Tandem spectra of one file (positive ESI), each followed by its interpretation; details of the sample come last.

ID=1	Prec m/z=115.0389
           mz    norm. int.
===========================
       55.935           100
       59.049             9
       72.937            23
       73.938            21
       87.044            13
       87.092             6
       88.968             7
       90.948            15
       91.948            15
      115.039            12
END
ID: Composition C5H7O3+; not identified further. Possibly formed in the source. Some main peaks are unassigned, so the spectrum may be mixed. Retention 19.4 min.

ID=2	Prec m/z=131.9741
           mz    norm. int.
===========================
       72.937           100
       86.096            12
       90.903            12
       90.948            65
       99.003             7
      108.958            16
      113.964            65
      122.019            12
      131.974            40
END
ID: Likely inorganic or metal-containing ion. Retention 19.5 min.

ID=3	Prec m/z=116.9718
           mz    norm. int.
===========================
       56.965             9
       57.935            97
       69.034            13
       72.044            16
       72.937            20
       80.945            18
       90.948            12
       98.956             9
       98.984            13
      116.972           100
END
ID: Likely inorganic or metal-containing ion. Retention 19.5 min.

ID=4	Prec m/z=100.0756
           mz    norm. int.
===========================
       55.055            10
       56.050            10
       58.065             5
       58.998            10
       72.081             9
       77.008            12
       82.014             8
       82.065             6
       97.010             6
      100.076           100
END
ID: Composition C5H10NO+; not identified further. Retention 19.5 min.

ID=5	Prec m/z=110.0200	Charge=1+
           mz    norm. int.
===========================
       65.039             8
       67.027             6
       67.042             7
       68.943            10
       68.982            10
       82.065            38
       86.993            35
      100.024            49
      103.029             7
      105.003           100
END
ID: By mass alone: 65.039 C5H5+. Retention 19.5 min.

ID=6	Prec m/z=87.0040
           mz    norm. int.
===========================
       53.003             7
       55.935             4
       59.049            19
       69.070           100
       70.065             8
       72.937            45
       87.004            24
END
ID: No annotation. Retention 19.5 min.

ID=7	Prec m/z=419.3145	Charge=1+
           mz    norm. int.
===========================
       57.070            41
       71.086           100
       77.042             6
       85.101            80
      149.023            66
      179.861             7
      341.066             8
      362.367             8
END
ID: C26H43O4+; most likely C26H42O4 as [M+H]+. No structure assigned. Likely class: Benzene and substituted derivatives. Retention 19.5 min.
Candidates for C26H42O4 [M+H]+, with the chance of each: 0.30 Diisononyl phthalate, CC(C)CCCCCCOC(=O)c1ccccc1C(=O)OCCCCCCC(C)C; 0.05 Bis(3,5,5-trimethylhexyl) phthalate, CC(CCOC(=O)c1ccccc1C(=O)OCCC(C)CC(C)(C)C)CC(C)(C)C; 0.03 bis(2,4-dimethylheptyl) benzene-1,2-dicarboxylate, CCCC(C)CC(C)COC(=O)c1ccccc1C(=O)OCC(C)CC(C)CCC; 0.62 none of these
Assigned peaks: m/z 57.070 C4H9+; m/z 71.086 C5H11+; m/z 85.101 C6H13+; m/z 149.023 C8H5O3+

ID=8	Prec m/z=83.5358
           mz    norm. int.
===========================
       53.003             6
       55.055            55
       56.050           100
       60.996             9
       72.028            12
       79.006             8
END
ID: No confident match or formula. Retention 19.5 min.

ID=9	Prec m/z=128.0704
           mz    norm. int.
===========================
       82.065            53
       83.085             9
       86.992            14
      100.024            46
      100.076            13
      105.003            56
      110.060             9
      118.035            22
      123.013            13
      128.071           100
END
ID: Composition C6H10NO2+; not identified further. Retention 19.5 min.

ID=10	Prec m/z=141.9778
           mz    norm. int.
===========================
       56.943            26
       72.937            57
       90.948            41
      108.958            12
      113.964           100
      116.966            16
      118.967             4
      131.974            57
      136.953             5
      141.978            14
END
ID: Likely inorganic or metal-containing ion. Retention 19.5 min.

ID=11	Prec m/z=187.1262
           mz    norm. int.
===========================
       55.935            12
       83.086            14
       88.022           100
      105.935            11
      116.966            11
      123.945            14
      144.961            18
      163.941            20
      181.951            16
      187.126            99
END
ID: Best ion formula, uncertain: C9H19N2S+. This spectrum alone may not be enough to confirm it. Retention 19.5 min.
Candidates for C9H18N2S [M+H]+, with the chance of each: 0.41 3-cyclohexyl-1,1-dimethylthiourea, CN(C)C(=S)NC1CCCCC1; 0.59 none of these
Assigned peaks: m/z 83.086 C6H11+; m/z 88.022 C3H6NS+; m/z 187.126 C9H19N2S+ (precursor)

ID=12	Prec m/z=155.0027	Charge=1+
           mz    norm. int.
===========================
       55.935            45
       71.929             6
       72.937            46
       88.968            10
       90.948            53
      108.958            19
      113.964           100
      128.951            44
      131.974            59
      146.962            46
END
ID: Likely inorganic or metal-containing ion. Retention 19.5 min.

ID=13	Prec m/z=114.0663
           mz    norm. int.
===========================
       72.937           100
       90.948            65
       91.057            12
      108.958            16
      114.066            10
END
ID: Best ion formula, uncertain: C4H8N3O+. This spectrum alone may not be enough to confirm it. Some main peaks are unassigned, so the spectrum may be mixed. Retention 19.5 min.

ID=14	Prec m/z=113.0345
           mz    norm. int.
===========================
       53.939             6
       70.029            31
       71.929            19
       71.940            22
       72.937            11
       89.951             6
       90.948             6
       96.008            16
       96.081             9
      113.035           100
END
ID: C4H5N2O2+; most likely C4H4N2O2 as [M+H]+. No structure assigned. Retention 19.5 min.

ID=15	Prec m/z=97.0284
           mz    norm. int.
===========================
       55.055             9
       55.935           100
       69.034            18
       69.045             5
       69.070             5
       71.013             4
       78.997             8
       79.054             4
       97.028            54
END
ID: Best ion formula, uncertain: C5H5O2+. Possibly formed in the source. Retention 19.5 min.

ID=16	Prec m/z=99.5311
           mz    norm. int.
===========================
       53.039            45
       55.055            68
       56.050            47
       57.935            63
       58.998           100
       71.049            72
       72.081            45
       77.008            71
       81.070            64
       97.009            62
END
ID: Not annotated. Retention 19.5 min.

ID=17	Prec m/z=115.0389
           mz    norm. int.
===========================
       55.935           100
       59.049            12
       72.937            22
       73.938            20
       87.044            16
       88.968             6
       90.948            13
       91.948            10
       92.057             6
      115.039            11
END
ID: Composition C5H7O3+; not identified further. Possibly formed in the source. Some main peaks are unassigned, so the spectrum may be mixed. Retention 19.6 min.

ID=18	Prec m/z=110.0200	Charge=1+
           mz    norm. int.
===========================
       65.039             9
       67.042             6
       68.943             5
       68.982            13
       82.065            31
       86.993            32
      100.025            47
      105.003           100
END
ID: By mass alone: 65.039 C5H5+. Retention 19.6 min.

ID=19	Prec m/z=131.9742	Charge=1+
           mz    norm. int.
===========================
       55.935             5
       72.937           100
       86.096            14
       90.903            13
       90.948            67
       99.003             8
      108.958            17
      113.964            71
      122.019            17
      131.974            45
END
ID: Likely inorganic or metal-containing ion. Retention 19.6 min.

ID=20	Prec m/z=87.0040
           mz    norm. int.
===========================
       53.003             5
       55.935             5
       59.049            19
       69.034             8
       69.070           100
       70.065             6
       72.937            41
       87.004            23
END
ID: Not annotated. Retention 19.6 min.

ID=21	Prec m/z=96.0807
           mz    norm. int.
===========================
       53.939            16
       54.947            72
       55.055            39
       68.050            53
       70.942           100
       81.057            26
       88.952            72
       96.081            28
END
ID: Best ion formula, uncertain: C6H10N+. Retention 19.6 min.

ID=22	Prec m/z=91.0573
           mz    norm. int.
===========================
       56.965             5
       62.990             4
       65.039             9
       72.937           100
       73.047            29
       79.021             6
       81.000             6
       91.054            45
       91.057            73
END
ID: Mass differences fit H2O to 73.047. Retention 19.6 min.

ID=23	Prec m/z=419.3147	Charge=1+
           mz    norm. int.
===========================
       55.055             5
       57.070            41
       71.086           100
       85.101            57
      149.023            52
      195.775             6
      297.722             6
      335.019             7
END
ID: C26H43O4+; most likely C26H42O4 as [M+H]+. No structure assigned. Likely class: Benzene and substituted derivatives. Retention 19.6 min.
Candidates for C26H42O4 [M+H]+, with the chance of each: 0.30 Diisononyl phthalate, CC(C)CCCCCCOC(=O)c1ccccc1C(=O)OCCCCCCC(C)C; 0.05 Bis(3,5,5-trimethylhexyl) phthalate, CC(CCOC(=O)c1ccccc1C(=O)OCCC(C)CC(C)(C)C)CC(C)(C)C; 0.03 bis(2,4-dimethylheptyl) benzene-1,2-dicarboxylate, CCCC(C)CC(C)COC(=O)c1ccccc1C(=O)OCC(C)CC(C)CCC; 0.62 none of these
Assigned peaks: m/z 55.055 C4H7+; m/z 57.070 C4H9+; m/z 71.086 C5H11+; m/z 85.101 C6H13+; m/z 149.023 C8H5O3+

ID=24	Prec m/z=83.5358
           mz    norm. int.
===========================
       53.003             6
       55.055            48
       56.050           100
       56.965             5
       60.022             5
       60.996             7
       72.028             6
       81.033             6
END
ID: Unknown. Retention 19.6 min.

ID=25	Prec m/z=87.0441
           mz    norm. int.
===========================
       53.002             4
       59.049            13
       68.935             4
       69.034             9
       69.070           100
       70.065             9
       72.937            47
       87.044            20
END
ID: Composition C4H7O2+; not identified further. Possibly formed in the source. Some main peaks are unassigned, so the spectrum may be mixed. Retention 19.6 min.

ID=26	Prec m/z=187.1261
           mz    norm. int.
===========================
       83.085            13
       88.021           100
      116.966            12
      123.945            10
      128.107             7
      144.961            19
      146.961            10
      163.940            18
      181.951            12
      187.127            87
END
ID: Best ion formula, uncertain: C9H19N2S+. This spectrum alone may not be enough to confirm it. Retention 19.6 min.
Candidates for C9H18N2S [M+H]+, with the chance of each: 0.41 3-cyclohexyl-1,1-dimethylthiourea, CN(C)C(=S)NC1CCCCC1; 0.59 none of these
Assigned peaks: m/z 83.085 C6H11+; m/z 88.021 C3H6NS+; m/z 187.127 C9H19N2S+ (precursor)

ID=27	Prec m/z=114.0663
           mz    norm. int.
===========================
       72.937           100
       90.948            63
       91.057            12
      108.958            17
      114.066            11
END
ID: Best ion formula, uncertain: C4H8N3O+. This spectrum alone may not be enough to confirm it. Some main peaks are unassigned, so the spectrum may be mixed. Retention 19.6 min.

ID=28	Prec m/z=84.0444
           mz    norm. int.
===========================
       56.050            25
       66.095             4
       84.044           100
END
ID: C4H6NO+; most likely C4H5NO as [M+H]+. No structure assigned. A better scan would help confirm this. Retention 19.6 min.
Candidates for C4H5NO [M+H]+, with the chance of each: 0.07 3-methylideneazetidin-2-one, C=C1CNC1=O; 0.04 allyl isocyanate, C=CCN=C=O; 0.03 3-ethenylaziridin-2-one, C=CC1NC1=O; 0.86 none of these
Assigned peaks: m/z 56.050 C3H6N+; m/z 84.044 C4H6NO+ (precursor)

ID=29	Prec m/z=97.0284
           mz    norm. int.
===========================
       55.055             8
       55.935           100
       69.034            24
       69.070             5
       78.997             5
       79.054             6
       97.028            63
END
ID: Best ion formula, uncertain: C5H5O2+. Possibly formed in the source. Retention 19.6 min.

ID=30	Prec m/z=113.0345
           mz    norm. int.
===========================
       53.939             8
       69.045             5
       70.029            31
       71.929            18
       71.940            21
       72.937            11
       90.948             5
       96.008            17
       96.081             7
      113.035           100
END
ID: C4H5N2O2+; most likely C4H4N2O2 as [M+H]+. No structure assigned. Retention 19.6 min.

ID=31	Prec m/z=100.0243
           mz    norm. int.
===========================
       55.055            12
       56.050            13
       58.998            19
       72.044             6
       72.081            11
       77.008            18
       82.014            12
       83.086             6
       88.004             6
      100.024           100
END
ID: Reads as magnesium adduct ion (MgC2H6NO2+). Retention 19.6 min.

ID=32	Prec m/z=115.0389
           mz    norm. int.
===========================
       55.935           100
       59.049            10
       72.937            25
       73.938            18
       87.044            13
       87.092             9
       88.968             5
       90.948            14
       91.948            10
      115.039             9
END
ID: Composition C5H7O3+; not identified further. Possibly formed in the source. Some main peaks are unassigned, so the spectrum may be mixed. Retention 19.7 min.

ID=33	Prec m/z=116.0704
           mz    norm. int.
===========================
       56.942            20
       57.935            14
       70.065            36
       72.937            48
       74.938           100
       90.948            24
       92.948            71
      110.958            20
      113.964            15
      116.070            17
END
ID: Composition C5H10NO2+; not identified further. Some main peaks are unassigned, so the spectrum may be mixed. Retention 19.7 min.

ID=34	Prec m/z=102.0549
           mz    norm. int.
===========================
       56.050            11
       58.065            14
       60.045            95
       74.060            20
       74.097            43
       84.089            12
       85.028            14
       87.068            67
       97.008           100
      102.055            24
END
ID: Composition C4H8NO2+; not identified further. Retention 19.7 min.

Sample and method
Sample origin: Homo sapiens
Sample: material: stool; method: LC-MS/MS positive, data-dependent MS2 setting IE1; extract: wet; treatment: vegan diet
Dataset: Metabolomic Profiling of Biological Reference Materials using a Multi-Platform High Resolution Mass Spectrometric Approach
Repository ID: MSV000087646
